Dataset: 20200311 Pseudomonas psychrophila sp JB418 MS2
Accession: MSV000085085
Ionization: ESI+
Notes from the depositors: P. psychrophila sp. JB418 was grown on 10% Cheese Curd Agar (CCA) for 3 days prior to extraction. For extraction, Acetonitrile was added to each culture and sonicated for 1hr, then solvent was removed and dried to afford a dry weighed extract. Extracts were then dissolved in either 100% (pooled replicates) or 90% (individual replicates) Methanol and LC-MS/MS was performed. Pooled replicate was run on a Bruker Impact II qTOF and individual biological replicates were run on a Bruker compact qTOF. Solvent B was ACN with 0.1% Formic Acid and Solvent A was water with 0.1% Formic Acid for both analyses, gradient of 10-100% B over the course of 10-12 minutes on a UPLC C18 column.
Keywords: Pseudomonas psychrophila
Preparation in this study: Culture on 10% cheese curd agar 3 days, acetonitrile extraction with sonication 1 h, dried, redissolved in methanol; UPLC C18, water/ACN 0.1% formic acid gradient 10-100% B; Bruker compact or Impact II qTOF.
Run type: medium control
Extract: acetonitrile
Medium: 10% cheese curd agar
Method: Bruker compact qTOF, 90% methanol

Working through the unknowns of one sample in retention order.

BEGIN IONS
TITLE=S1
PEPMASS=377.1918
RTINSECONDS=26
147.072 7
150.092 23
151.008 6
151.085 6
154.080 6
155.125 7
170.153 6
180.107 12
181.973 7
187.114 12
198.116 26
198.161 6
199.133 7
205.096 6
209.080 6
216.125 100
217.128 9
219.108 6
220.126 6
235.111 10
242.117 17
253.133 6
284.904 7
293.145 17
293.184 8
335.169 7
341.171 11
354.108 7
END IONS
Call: Precursor loses 2 H2O to 341.171. Tentative formulas, best first: C16H29N2O8+ (score 0.16, explains 63%).

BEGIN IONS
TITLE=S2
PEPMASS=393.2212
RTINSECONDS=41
150.094 82
152.108 10
154.103 24
156.106 8
159.096 9
180.101 11 C10H14NO2+
181.055 9
182.126 18
198.114 43 C13H14N2+•
199.113 10 C14H15O+
200.131 12 C13H16N2+•
210.116 19 C14H14N2+•
216.125 100 C13H16N2O+•
217.126 22
230.138 33 C11H20NO4+
244.132 10 C15H18NO2+
258.134 30 C12H20NO5+
268.160 9
286.834 10
291.169 10 C16H23N2O3+
309.180 41 C16H25N2O4+ (loss of CH8O4)
309.213 15
311.184 19
321.189 10 C15H29O7+ (loss of C2H4N2O)
339.186 14
355.181 12
357.198 15
358.196 10
END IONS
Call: C17H33N2O8+; most likely C17H32N2O8 as [M+H]+. No structure assigned. A better scan would help confirm this.

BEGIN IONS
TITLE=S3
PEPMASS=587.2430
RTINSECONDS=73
153.073 6
162.091 5 C10H12NO+
166.003 6
228.107 5 C7H18NO7+
229.113 7
230.118 9 C14H16NO2+
244.095 8 C14H14NO3+
246.110 9
247.124 11 C17H15N2+
263.139 37 C14H19N2O3+
264.123 27 C14H18NO4+
341.149 100 C16H23NO7+•
342.151 28
342.205 6 C21H28NO3+
346.396 6
353.147 6
353.259 6 C23H33N2O+
371.159 9
371.186 6 C22H27O5+
389.168 48
390.172 10
407.184 14
408.178 7
426.177 6 C20H28NO9+
489.268 6
551.231 17
551.289 6
552.221 6
END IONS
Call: Tentative composition C26H39N2O13+.

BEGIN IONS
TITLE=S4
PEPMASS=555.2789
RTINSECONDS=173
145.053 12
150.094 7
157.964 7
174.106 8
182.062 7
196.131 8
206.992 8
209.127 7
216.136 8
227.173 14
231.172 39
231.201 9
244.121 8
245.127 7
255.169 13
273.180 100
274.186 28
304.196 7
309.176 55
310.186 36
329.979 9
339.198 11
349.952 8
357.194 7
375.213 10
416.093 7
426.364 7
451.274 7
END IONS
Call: Precursor loses C6H12O6 to 375.213, C12H20O10 to 231.172.

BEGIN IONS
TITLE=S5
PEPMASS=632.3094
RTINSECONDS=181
145.049 9 C6H9O4+
167.078 8
195.075 8 C9H11N2O3+
197.126 35 C8H15N5O+•
198.142 10
213.087 14 C9H13N2O4+
215.141 100 C13H17N3+•
216.139 9 C14H18NO+
225.122 29 C11H17N2O3+
231.093 14 C4H15N4O7+
241.085 21
243.134 99 C11H19N2O4+
244.133 11 C15H18NO2+
259.091 51
259.118 18
260.093 8
308.161 7 C15H22N3O4+
326.170 22 C15H24N3O5+
354.162 31 C11H24N5O8+
355.173 25
372.172 25 C11H26N5O9+
373.169 6 C14H29O11+
384.807 6
437.196 7
480.231 6
501.237 8
549.293 8
588.857 8
END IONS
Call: C27H46N5O12+; most likely C27H45N5O12 as [M+H]+. No structure assigned.

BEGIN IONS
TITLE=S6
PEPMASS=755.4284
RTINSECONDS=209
187.112 12 C13H15O+
198.123 23 C9H16N3O2+
198.143 16
209.088 11 C5H13N4O5+
211.114 10
212.106 21 C14H14NO+
226.119 100 C10H16N3O3+
270.005 13
327.166 11
337.926 10
355.163 94
356.164 27
379.201 10
415.167 10
426.228 13
454.226 76
454.297 15
455.230 15
511.250 15
525.287 16
568.298 11
582.309 10
585.319 79
586.324 16
596.320 10
596.353 15
681.616 10
709.924 10
END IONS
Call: Tentative composition C34H59N8O11+. A better scan would help confirm this.

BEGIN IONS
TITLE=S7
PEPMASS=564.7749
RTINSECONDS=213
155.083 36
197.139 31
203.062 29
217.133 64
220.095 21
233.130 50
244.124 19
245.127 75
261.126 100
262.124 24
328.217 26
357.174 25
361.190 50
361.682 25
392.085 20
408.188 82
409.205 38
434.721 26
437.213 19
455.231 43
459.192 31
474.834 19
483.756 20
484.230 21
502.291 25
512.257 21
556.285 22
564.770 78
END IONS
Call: No confident match or formula.

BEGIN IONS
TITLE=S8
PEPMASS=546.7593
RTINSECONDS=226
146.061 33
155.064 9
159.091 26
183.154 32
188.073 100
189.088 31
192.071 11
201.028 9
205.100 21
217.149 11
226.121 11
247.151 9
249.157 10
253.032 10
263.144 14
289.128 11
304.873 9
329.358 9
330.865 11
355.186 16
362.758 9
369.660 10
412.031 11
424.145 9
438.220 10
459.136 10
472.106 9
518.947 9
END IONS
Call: Small ions: 159.091 C10H11N2+. Possible markers: 159.091 (tryptophan immonium).
